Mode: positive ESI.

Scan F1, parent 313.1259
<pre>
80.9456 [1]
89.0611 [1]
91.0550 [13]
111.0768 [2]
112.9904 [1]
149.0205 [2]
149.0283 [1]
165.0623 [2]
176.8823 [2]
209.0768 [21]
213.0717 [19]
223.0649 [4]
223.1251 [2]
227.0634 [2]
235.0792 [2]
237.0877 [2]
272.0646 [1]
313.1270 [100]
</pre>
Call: Best ion formula, uncertain: C15H21O7+. This scan alone may not settle the call. Eluted at 3.6 min.

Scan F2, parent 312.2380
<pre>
41.0417 [3]
45.0372 [43]
55.0570 [3]
57.0726 [8]
73.0653 [4] = C4H9O+ (*OCCCC)
83.0872 [5]
89.0603 [100] = C4H9O2+ (*CCOCCO)
101.0953 [17] = C6H13O+ (*CCOCCCC)
103.0741 [3]
117.0918 [2]
133.0863 [42] = C6H13O3+ (*CCOCCOCCO)
145.1227 [15] = C8H17O2+ (*CCOCCOCCCC)
177.1103 [12]
189.1458 [4]
195.1222 [5] = C8H19O5+ (*OCCOCCOCCOCCO)
239.1395 [3]
239.1528 [11]
295.2115 [50] = C14H31O6+ (loss of NH3)
</pre>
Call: Likely 2-[2-[2-[2-(2-butoxyethoxy)ethoxy]ethoxy]ethoxy]ethanol, CCCCOCCOCCOCCOCCOCCO (C14H30O6, [M+NH4]+). Eluted at 3.8 min.
Structure candidates for C14H30O6 [M+NH4]+, most likely first: 2-[2-[2-[2-(2-butoxyethoxy)ethoxy]ethoxy]ethoxy]ethanol, CCCCOCCOCCOCCOCCOCCO (72%); not listed (28%)

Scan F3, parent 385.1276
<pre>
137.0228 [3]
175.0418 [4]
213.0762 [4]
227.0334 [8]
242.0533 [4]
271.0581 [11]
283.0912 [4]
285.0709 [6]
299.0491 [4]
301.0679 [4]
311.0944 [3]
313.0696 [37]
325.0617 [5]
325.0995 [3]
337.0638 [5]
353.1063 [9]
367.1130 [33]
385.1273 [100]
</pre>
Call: Best ion formula, uncertain: C21H21O7+. Eluted at 3.7 min.

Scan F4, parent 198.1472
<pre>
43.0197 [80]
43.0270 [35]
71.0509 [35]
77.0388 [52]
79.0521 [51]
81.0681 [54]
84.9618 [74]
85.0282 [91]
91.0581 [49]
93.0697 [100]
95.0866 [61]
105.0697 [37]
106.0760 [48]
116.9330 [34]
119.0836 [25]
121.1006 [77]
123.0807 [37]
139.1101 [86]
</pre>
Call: Small ions: 121.1006 C9H13+, 93.0697 C7H9+, 85.0282 C4H5O2+. Eluted at 3.3 min.

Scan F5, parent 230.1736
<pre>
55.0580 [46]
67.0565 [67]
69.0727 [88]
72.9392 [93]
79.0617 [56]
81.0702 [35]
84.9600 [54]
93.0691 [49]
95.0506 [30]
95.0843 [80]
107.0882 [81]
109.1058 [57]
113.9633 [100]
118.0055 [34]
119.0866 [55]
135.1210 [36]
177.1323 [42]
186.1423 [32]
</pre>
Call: Best ion formula, uncertain: C12H24NO3+. This spectrum alone may not be enough to confirm it. Much of the strong signal is not assigned to this ion. Eluted at 3.5 min.

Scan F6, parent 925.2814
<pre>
199.0753 [13] = C13H11O2+
215.0690 [7]
359.0889 [15]
359.1065 [9] = C26H15O2+
453.1406 [7] = C21H25O11+
613.1427 [34]
709.1680 [4] = C42H29O11+
801.2291 [39] = C49H37O11+ (loss of C7H8O2)
803.2523 [9] = C49H39O11+ (loss of C7H6O2)
813.2552 [66]
907.2731 [100] = C56H43O12+ (loss of H2O)
907.3023 [5]
</pre>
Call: C56H45O13+; most likely C56H44O13 as [M+H]+. No structure assigned. This scan alone may not settle the call. Eluted at 3.7 min.
Structure candidates for C56H44O13 [M+H]+, most likely first: Kobophenol A, Oc1ccc(C2Oc3cc(O)cc(C4c5c(cc(O)cc5C5C(c6ccc(O)cc6)OC(c6ccc(O)cc6)C5c5cc(O)cc(O)c5)OC4c4ccc(O)cc4)c3C2c2cc(O)cc(O)c2)cc1 (12%); Oc1ccc(C(O)C2c3c(C4c5cc(O)cc6c5C(c5cc(O)cc(O)c5C4c4ccc(O)cc4)C(c4ccc(O)cc4)O6)c(O)cc(O)c3C(c3ccc(O)cc3)C2c2cc(O)cc(O)c2)cc1 (5%); Oc1ccc(C(O)C2c3c4c(cc(O)c3C(c3ccc(O)cc3)C2c2cc(O)cc(O)c2)OC(c2ccc(O)cc2)C4c2cc(O)cc3c2C(c2cc(O)cc(O)c2)C(c2ccc(O)cc2)O3)cc1 (in silico) (4%); not listed (79%)

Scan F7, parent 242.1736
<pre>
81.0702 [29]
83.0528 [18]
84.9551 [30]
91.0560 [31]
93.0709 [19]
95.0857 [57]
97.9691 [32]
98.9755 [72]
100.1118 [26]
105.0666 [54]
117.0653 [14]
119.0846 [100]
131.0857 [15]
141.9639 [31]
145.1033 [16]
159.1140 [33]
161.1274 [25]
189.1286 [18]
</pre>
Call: Best ion formula, uncertain: C13H24NO3+. This scan alone may not settle the call. Much of the strong signal is not assigned to this ion. Eluted at 3.8 min.

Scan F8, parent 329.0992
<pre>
80.9741 [6] = C2H2KO+
98.9848 [100] = C2H4KO2+
128.8893 [7]
133.0840 [9]
174.9930 [2]
176.9884 [12]
255.0267 [7] = C9H12KO6+ (loss of C4H10O)
283.0867 [5]
</pre>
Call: C13H22KO7+; most likely C13H22O7 as [M+K]+. No structure assigned. This ion alone may not settle the call. Eluted at 3.7 min.

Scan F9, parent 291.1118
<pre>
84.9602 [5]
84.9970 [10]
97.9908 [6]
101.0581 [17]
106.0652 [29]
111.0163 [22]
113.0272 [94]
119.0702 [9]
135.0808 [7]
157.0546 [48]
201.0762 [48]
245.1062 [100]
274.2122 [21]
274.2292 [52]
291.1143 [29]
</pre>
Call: Losses from the precursor: CH2O2 to 245.1062. Small ions: 119.0702 C5H11O3+, 106.0652 C7H8N+. Eluted at 3.5 min.

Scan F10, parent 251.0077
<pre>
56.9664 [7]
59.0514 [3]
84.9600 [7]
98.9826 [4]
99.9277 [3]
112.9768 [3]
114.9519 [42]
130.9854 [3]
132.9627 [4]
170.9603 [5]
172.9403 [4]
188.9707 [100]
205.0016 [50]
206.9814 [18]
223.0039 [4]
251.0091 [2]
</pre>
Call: Reads as inorganic or metal-containing ion. Eluted at 3.5 min.

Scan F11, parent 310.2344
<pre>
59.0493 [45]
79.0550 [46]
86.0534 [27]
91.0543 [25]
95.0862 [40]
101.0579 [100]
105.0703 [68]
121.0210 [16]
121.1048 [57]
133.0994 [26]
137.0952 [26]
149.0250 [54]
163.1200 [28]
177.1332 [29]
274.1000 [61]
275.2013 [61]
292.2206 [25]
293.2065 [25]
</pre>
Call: Small ions: 105.0703 C8H9+, 95.0862 C7H11+, 91.0543 C7H7+, 79.0550 C6H7+, 59.0493 C3H7O+. Often a marker: 91.0543 (benzyl or tropylium); isomers are possible. Eluted at 3.9 min.

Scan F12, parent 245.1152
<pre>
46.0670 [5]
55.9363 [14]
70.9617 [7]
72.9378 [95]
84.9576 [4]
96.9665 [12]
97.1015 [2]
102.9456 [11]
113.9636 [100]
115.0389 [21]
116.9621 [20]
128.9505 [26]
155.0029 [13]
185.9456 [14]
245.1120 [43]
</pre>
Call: Ion formula C10H22KO4+; adduct and structure open. This ion alone may not settle the call. Much of the strong signal is not assigned to this ion. Eluted at 3.7 min.

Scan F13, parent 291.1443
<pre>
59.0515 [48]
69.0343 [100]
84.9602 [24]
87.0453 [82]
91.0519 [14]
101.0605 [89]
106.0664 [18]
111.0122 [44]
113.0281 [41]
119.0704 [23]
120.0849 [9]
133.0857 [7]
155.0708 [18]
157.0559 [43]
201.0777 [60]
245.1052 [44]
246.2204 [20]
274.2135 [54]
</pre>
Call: [M+H]+ of C13H22O7; a weak lead is COC(=O)CC(C)OC(=O)CC(C)OC(=O)CC(C)O or something close to it. Eluted at 3.6 min.

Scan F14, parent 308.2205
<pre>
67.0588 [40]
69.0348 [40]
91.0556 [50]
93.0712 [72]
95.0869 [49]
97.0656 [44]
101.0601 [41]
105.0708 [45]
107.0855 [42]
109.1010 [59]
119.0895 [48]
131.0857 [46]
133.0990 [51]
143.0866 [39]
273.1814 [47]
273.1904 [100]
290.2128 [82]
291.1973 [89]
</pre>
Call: Small ions: 131.0857 C10H11+, 109.1010 C8H13+, 107.0855 C8H11+, 105.0708 C8H9+, 97.0656 C6H9O+. Eluted at 3.8 min.

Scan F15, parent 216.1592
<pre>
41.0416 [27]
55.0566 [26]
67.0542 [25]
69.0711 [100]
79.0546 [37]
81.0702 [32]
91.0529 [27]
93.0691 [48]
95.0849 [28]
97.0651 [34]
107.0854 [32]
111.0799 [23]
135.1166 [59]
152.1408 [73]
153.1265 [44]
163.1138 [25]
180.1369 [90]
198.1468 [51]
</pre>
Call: Best ion formula, uncertain: C11H22NO3+. This scan alone may not settle the call. Eluted at 3.8 min.

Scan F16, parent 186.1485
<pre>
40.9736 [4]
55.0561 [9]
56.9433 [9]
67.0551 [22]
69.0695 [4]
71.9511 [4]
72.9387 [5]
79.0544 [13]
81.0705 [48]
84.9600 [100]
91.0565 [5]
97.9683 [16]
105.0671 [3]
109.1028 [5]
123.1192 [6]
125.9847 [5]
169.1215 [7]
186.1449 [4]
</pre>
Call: Ion formula C10H20NO2+; adduct and structure open. This scan alone may not settle the call. Much of the strong signal is not assigned to this ion. Eluted at 3.4 min.

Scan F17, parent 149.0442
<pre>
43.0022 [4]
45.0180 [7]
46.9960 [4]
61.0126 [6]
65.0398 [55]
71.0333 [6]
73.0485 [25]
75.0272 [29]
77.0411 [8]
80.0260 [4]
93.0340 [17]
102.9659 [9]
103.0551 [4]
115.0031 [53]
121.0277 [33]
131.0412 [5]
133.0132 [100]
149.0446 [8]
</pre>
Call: No annotation. Eluted at 3.5 min.

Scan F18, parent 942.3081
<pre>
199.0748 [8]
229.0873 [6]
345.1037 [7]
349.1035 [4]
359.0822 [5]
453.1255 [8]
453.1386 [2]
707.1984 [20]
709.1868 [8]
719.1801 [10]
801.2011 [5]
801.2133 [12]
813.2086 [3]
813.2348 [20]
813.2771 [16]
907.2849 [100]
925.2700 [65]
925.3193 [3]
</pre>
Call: Ion formula C56H48NO13+; adduct and structure open. This scan alone may not settle the call. Eluted at 3.7 min.

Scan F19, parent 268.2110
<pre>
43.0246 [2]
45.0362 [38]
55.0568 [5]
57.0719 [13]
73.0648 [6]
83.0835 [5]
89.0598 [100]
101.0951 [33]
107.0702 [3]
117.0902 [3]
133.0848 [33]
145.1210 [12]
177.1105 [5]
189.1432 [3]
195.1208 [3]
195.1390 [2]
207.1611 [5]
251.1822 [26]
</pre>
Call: Best ion formula, uncertain: C12H30NO5+. This ion alone may not settle the call. Eluted at 3.8 min.

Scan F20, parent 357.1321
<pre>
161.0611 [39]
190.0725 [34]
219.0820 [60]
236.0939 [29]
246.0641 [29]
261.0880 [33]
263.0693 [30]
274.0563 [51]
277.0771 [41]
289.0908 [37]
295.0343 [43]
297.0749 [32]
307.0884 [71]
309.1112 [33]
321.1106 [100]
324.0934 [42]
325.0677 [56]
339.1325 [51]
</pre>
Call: Best ion formula, uncertain: C20H21O6+. This scan alone may not settle the call. Eluted at 3.7 min.

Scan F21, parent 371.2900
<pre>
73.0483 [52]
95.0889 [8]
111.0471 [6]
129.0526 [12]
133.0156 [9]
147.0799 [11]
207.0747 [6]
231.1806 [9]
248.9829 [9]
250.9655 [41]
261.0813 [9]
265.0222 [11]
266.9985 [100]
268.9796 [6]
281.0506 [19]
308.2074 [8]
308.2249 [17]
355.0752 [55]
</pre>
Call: Reads as siloxane background ion. Eluted at 3.8 min.

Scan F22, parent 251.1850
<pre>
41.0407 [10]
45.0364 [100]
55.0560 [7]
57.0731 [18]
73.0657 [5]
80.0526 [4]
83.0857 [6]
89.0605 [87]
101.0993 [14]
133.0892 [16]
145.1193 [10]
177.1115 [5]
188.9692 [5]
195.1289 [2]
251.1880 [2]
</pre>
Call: Ion formula C12H27O5+; adduct and structure open. This scan alone may not settle the call. Much of the strong signal is not assigned to this ion. Eluted at 3.7 min.

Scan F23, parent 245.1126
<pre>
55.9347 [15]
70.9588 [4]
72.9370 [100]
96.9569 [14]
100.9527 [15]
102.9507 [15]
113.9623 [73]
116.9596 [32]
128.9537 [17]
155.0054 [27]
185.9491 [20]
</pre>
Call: Reads as inorganic or metal-containing ion. Eluted at 3.6 min.

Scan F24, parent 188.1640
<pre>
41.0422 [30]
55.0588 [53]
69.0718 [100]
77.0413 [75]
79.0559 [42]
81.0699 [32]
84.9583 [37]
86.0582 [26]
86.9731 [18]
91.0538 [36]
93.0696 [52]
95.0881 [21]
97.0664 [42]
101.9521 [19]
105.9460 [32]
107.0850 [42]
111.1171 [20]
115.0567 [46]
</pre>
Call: Best ion formula, uncertain: C10H22NO2+. Much of the strong signal is not assigned to this ion. Eluted at 3.4 min.

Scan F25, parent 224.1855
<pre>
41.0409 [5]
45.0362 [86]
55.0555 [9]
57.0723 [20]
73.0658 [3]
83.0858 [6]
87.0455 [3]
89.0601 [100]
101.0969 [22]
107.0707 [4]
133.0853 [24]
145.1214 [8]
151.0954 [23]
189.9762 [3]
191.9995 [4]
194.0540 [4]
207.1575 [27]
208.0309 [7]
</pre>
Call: Likely Triethylene glycol monobutyl ether, CCCCOCCOCCOCCO (C10H22O4, [M+NH4]+). Eluted at 3.6 min.

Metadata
Source given for the study: unidentified soil organisms
Mass spectrometer: TripleTOF 5600
This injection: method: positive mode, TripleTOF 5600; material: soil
Data set: Nitrogen deposition soil samples
